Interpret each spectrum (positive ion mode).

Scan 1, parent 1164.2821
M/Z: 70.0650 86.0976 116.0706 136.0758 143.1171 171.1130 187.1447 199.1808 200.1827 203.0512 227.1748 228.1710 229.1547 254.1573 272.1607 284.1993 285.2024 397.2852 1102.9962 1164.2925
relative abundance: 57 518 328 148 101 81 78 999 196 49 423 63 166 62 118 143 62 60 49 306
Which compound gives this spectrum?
Low-mass fragments fit 171.1130 C8H15N2O2+, 136.0758 C8H10NO+, 116.0706 C5H10NO2+, 70.0650 C4H8N+. It comes off at 5.4 min.

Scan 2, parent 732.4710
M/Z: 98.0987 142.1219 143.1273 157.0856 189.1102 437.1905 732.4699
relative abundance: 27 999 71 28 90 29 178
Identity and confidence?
Tentatively Spinosyn A, CCC1CCCC(OC2CCC(N(C)C)C(C)O2)C(C)C(=O)C2=CC3C(C=CC4CC(OC5OC(C)C(OC)C(OC)C5OC)CC43)C2CC(=O)O1 or a related isomer (C41H65NO10, [M+H]+). Likely class: Organooxygen compounds. Estimated probability 0.52. It comes off at 6.3 min.
Candidates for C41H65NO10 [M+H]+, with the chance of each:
- Spinosyn A, CCC1CCCC(OC2CCC(N(C)C)C(C)O2)C(C)C(=O)C2=CC3C(C=CC4CC(OC5OC(C)C(OC)C(OC)C5OC)CC43)C2CC(=O)O1 0.52
- CCC1CCCC(OC2CCC(N(C)C)C(C)O2)C(C)C(=O)C2=CC3C(C=CC4CC(OC5OC(C)C(OC)C(OC)C5CO)CC43)C2CC(=O)O1 0.05
- Spinosyn L, CCC1CCCC(OC2CCC(N(C)C)C(C)O2)C(C)C(=O)C2=CC3C(C=C(C)C4CC(OC5OC(C)C(OC)C(O)C5OC)CC43)C2CC(=O)O1 0.04
- none of these 0.39
Fragment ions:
- 142.1219 C8H16NO+
- 732.4699 precursor

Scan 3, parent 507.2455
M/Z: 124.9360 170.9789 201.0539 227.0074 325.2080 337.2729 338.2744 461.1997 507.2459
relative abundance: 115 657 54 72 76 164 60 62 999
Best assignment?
Formula candidates: C25H39N4O3S2+, score 0.10. It comes off at 7.5 min.

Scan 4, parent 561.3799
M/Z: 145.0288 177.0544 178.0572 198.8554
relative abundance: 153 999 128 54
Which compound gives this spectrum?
Tentatively COc1cc(C=CC(=O)OCC2COC(=O)CCCCCCCCCCCCCCCCCCCO2)ccc1O (C33H52O7, [M+H]+). Estimated probability 0.53. It comes off at 8.8 min.
Candidates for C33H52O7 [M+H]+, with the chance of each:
- COc1cc(C=CC(=O)OCC2COC(=O)CCCCCCCCCCCCCCCCCCCO2)ccc1O 0.53
- none of these 0.47
Fragment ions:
- 145.0288 C9H5O2+
- 177.0544 C10H9O3+

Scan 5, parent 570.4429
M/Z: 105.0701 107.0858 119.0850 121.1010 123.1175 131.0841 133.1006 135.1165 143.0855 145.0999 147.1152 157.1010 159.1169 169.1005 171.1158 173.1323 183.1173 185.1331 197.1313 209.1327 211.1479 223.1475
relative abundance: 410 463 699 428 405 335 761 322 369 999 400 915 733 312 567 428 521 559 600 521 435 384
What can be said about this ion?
Low-mass fragments fit 173.1323 C13H17+, 169.1005 C13H13+, 159.1169 C12H15+, 157.1010 C12H13+, 143.0855 C11H11+, 135.1165 C10H15+, 133.1006 C10H13+, 121.1010 C9H13+, 119.0850 C9H11+, 107.0858 C8H11+, 105.0701 C8H9+. It comes off at 10.1 min.

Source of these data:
Source given for the study: food metagenome
MS platform: maXis
Preparation in this study: Standard ethanol extraction; C18 reversed-phase UHPLC; Bruker maXis Impact QTOF, positive polarity LC-MS/MS.
Sample: method: C18 RP-UHPLC, positive mode, maXis Impact; extract: ethanol; material: small red cherry tomato
Study: GFOP - Food - Plate20 fruit/veg
